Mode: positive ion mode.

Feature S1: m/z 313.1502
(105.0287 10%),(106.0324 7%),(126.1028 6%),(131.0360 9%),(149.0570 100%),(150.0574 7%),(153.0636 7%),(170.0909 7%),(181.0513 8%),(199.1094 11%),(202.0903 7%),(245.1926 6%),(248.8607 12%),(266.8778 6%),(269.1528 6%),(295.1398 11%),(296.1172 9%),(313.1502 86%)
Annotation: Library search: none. Ranked ion formulas (unconfirmed): C13H21N4O5+, score 0.08. Mass differences fit H2O to 295.1398. Retention 20 s.

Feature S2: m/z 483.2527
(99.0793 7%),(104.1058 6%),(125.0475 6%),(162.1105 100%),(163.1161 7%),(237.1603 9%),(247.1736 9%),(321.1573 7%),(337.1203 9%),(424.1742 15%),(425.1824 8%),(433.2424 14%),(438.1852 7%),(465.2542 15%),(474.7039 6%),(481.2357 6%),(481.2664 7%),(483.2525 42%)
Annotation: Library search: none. No formula scored well. Mass differences fit C3H9N to 424.1742. Small ions: 104.1058 C5H14NO+. Retention 220 s.

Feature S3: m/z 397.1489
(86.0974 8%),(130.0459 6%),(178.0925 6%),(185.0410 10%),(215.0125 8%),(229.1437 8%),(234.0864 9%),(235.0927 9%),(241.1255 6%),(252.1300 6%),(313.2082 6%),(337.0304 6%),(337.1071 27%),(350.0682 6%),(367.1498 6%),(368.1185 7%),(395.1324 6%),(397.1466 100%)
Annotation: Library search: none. No formula scored well. Mass differences fit C6H10O5 to 235.0927. Small ions: 86.0974 C5H12N+. Retention 136 s.

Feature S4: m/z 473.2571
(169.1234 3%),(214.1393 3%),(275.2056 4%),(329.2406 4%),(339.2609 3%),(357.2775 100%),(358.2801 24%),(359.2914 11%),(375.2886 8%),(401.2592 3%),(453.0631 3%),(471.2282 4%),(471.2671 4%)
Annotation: Ion C24H41O7S+, likely [M+H]+ of C24H40O7S; structure open. Class: Steroids and steroid derivatives. Retention 217 s.
Peak assignments: m/z 357.2775 C21H41O2S+ (C3O5 lost); m/z 375.2886 C24H39O3+ (H2O4S lost)

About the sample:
Species: Homo sapiens
MS platform: maXis
Study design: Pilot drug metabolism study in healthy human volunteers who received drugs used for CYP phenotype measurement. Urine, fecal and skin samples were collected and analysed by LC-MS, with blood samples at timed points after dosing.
Clinical group: healthy
Material: feces
Dataset: DrugMetabolism
MassIVE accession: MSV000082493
